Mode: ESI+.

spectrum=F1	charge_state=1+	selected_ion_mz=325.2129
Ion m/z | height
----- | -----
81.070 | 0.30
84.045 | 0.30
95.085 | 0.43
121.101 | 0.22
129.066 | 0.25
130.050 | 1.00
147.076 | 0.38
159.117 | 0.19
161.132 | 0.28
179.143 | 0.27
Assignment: Likely formula C17H28N2O4 ([M+H]+, ion C17H29N2O4+). Likely class: Carboxylic acids and derivatives. RT 4.6 min.
Peak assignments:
179.143 C12H19O+
161.132 C12H17+
159.117 C12H15+
147.076 C5H11N2O3+
130.050 C5H8NO3+
129.066 C5H9N2O2+
121.101 C9H13+
95.085 C7H11+
84.045 C4H6NO+
81.070 C6H9+

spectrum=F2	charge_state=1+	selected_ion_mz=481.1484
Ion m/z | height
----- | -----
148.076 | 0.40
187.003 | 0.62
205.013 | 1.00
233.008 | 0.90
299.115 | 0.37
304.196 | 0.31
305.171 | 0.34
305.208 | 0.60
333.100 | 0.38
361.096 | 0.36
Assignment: Likely metal adduct ion. RT 4.6 min.

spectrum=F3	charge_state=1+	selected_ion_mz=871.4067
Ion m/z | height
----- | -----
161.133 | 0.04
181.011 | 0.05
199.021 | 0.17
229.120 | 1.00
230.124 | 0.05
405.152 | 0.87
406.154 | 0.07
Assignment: Best ion formula, uncertain: C44H64NaO16+. RT 4.6 min.
Peak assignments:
405.152 C19H26NaO8+
229.120 C13H18NaO2+
199.021 C6H8NaO6+
181.011 C6H6NaO5+
161.133 C12H17+

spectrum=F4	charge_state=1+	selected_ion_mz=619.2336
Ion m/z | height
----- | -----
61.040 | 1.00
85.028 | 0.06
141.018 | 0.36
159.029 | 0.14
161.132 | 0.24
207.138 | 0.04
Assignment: Candidate ion formulas, none certain: C26H39N2O15+ (97% of fragment height). The first would be C26H35NO15 as [M+NH4]+. Assuming C26H39N2O15+: peaks explained: 161.132 C12H17+, 159.029 C6H7O5+, 141.018 C6H5O4+, 85.028 C4H5O2+. RT 4.6 min.

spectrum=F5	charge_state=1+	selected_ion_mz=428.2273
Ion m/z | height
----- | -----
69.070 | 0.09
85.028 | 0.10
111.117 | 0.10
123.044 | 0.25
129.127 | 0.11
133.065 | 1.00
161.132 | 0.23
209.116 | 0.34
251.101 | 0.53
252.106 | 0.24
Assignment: Fragments with one fitting formula: 161.132 C12H17+, 111.117 C8H15+, 85.028 C4H5O2+, 69.070 C5H9+. RT 4.6 min.

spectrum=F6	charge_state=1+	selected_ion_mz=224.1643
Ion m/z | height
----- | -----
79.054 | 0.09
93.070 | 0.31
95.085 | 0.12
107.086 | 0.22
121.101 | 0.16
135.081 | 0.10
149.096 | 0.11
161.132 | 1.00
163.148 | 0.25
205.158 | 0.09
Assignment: Likely formula C13H18O2 ([M+NH4]+, ion C13H22NO2+). RT 4.6 min.
Peak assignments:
163.148 C12H19+ loss of CH3NO2
161.132 C12H17+ loss of CH5NO2
149.096 C10H13O+ loss of C3H9NO
135.081 C9H11O+ loss of C4H11NO
121.101 C9H13+
107.086 C8H11+
95.085 C7H11+
93.070 C7H9+
79.054 C6H7+

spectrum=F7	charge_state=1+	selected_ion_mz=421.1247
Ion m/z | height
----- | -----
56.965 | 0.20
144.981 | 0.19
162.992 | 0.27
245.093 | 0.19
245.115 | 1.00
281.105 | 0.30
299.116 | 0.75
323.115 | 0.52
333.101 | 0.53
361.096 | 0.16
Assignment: Best ion formula, uncertain: C19H26KO8+. This ion alone may not settle the call. Much of the strong signal is not assigned to this ion. RT 4.6 min.

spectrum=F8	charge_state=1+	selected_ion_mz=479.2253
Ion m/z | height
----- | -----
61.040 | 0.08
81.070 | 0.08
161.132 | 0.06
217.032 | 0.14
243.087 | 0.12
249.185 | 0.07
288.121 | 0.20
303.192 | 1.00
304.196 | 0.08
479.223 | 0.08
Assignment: Likely formula C23H36O9 ([M+Na]+, ion C23H36NaO9+). A better scan would help confirm this. RT 4.6 min.
Peak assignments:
479.223 C23H36NaO9+ (precursor)
303.192 C17H28NaO3+
288.121 C13H20O7+•
249.185 C16H25O2+
243.087 C11H15O6+
217.032 C6H10NaO7+
161.132 C12H17+
81.070 C6H9+

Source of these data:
Organism: Homo sapiens
MS platform: Q Exactive
Study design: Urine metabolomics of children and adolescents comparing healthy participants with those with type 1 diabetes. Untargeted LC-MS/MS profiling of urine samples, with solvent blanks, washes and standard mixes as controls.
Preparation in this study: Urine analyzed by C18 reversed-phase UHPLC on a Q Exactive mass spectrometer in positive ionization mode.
Material: urine
Clinical group: healthy
Method: C18 RP-UHPLC positive mode, Q Exactive
Title: SEED Grants - - Urine
